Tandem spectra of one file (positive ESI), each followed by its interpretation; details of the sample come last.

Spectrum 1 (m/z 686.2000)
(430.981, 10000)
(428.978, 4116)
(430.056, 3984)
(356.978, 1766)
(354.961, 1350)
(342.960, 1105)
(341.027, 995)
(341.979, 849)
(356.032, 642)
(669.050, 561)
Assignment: Reads as siloxane background ion. This scan alone may not settle the call. Retention time: 1307 s.

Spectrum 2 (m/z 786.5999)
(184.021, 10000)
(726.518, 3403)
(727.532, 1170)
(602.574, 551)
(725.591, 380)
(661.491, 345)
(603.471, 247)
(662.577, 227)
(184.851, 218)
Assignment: The ion is C44H85NO8P+. Retention time: 1309 s.

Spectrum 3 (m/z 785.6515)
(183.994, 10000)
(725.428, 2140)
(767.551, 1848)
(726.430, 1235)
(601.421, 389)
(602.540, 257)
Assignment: The ion is C45H90N2O6P+. This scan alone may not settle the call. Retention time: 1315 s.

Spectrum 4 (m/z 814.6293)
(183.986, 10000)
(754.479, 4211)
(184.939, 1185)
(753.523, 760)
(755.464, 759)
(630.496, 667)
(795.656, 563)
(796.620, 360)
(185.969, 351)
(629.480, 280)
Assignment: The ion is C46H89NO8P+. This scan alone may not settle the call. Retention time: 1324 s.

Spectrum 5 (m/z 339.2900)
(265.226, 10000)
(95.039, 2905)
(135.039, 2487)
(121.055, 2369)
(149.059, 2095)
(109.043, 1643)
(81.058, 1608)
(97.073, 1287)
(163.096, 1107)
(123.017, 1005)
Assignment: Tentative composition C21H39O3+. This scan alone may not settle the call. Much of the strong signal is not assigned to this ion. Retention time: 1345 s.

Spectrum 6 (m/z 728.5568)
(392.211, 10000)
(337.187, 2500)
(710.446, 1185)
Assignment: Tentatively the lipid PE 36:1 (C41H80NO8P, [M+H-H2O]+). Retention time: 1323 s.
Annotated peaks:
  392.211 = C22H33O4P+•

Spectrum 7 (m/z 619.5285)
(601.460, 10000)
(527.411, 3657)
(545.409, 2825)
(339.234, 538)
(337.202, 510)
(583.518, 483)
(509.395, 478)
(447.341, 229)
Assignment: The ion is C39H71O5+. This scan alone may not settle the call. Much of the strong signal is not assigned to this ion. Retention time: 1344 s.

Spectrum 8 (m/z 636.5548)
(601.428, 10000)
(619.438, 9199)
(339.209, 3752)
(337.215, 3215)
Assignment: The ion is C39H74NO5+. This scan alone may not settle the call. Much of the strong signal is not assigned to this ion. Retention time: 1340 s.

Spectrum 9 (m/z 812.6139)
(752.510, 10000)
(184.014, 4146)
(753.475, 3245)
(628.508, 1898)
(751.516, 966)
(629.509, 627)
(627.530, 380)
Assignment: The ion is C46H87NO8P+. This scan alone may not settle the call. Much of the strong signal is not assigned to this ion. Retention time: 1316 s.

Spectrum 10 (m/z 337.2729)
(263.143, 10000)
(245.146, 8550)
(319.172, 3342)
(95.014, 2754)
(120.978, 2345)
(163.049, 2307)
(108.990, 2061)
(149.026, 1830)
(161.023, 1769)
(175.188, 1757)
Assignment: Tentative composition C21H37O3+. Much of the strong signal is not assigned to this ion. Retention time: 1345 s.

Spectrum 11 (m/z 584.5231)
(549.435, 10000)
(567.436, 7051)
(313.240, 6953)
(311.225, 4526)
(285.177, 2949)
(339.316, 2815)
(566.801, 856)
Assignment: Tentative composition C35H70NO5+. Much of the strong signal is not assigned to this ion. Retention time: 1324 s.

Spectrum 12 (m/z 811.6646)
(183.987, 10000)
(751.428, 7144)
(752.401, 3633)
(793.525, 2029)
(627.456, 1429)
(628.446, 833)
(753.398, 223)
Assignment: Tentative composition C47H92N2O6P+. This scan alone may not settle the call. Much of the strong signal is not assigned to this ion. Retention time: 1326 s.

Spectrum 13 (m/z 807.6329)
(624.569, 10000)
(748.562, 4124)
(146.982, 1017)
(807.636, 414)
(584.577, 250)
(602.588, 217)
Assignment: Tentatively the lipid SM 40:2;O2 (C45H89N2O6P, [M+Na]+). Retention time: 1333 s.
Annotated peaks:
  146.982 = C2H5NaO4P+
  748.562 = C42H80NNaO6P+
  807.636 = precursor

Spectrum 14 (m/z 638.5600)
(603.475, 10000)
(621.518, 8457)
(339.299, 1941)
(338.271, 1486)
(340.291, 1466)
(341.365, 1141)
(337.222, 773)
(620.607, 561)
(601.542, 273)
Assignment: Tentative composition C39H74NO5+. What was isolated is the M+2 isotope of that ion. Retention time: 1344 s.

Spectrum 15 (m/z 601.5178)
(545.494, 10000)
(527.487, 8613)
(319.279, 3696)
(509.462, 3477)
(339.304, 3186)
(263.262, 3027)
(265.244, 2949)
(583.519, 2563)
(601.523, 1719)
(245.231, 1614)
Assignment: Tentative composition C39H69O4+. Retention time: 1342 s.

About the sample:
Source: Homo sapiens
Acquired on: LTQ Velos ETD
Study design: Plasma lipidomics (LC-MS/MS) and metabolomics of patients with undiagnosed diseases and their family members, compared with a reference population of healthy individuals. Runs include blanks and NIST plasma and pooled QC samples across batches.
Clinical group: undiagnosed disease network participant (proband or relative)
Material: blood plasma
Method: LC-MS/MS lipidomics, positive mode
Project: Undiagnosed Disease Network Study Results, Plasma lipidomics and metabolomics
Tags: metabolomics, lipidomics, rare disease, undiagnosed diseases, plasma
